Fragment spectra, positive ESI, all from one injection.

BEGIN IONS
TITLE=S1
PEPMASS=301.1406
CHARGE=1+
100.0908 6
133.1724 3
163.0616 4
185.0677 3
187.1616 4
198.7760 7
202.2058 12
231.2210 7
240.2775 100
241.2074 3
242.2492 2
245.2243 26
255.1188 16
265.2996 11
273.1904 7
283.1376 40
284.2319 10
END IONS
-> Tentative composition C16H22NaO4+. This scan alone may not settle the call. Much of the strong signal is not assigned to this ion. It comes off at 1504 s.

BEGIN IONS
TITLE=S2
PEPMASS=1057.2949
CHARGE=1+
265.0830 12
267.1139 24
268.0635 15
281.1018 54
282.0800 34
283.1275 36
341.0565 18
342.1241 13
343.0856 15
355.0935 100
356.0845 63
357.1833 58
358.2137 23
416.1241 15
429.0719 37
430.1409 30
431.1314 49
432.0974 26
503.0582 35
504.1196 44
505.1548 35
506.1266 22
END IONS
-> Likely siloxane background ion. This scan alone may not settle the call. It comes off at 1503 s.

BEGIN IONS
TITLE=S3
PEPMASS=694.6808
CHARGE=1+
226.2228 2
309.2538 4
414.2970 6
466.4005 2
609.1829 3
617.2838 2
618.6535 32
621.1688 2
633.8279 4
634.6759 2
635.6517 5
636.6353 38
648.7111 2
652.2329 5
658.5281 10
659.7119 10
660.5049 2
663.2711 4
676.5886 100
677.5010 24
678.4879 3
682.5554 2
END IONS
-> Likely inorganic or metal-containing ion. It comes off at 1497 s.

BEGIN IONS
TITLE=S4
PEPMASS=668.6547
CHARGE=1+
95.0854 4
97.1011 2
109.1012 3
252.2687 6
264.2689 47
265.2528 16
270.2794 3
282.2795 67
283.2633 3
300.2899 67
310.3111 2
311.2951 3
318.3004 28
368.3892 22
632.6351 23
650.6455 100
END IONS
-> Likely the lipid Cer 42:0;O3 (C42H85NO4, [M+H]+). It comes off at 1491 s.
Peak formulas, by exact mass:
- 95.0854: C7H11+
- 252.2687: C17H34N+
- 264.2689: C18H34N+
- 265.2528: C18H33O+
- 282.2795: C18H36NO+
- 300.2899: C18H38NO2+
- 318.3004: C18H40NO3+
- 368.3892: C24H50NO+
- 632.6351: C42H82NO2+ (2 H2O lost)
- 650.6455: C42H84NO3+ (H2O lost)

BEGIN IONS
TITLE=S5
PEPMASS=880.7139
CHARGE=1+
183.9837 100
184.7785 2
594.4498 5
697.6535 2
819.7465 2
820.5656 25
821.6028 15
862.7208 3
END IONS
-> Tentative composition C52H99NO7P+. This scan alone may not settle the call. Much of the strong signal is not assigned to this ion. It comes off at 1494 s.

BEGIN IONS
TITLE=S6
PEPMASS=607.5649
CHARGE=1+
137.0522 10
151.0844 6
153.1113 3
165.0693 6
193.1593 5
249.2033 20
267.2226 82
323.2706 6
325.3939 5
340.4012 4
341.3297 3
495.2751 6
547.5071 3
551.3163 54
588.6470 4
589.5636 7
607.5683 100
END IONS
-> Tentative composition C39H75O4+. This scan alone may not settle the call. Much of the strong signal is not assigned to this ion. It comes off at 1505 s.

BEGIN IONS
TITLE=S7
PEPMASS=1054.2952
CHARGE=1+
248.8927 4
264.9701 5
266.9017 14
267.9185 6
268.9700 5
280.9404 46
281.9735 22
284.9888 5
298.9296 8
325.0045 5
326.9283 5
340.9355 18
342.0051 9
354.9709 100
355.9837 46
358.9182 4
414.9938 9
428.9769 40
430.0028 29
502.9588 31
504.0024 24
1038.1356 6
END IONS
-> Likely siloxane background ion. This scan alone may not settle the call. It comes off at 1501 s.

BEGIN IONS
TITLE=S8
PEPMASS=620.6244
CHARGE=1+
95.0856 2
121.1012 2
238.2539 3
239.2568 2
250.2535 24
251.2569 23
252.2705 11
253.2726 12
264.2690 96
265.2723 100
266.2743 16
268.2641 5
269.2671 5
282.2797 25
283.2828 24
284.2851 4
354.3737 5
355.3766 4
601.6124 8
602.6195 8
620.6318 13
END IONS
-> Tentative composition C41H80NO2+. What was isolated is the M+2 isotope of that ion. It comes off at 1497 s.

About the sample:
Source: Homo sapiens
Acquired on: LTQ Velos ETD
Run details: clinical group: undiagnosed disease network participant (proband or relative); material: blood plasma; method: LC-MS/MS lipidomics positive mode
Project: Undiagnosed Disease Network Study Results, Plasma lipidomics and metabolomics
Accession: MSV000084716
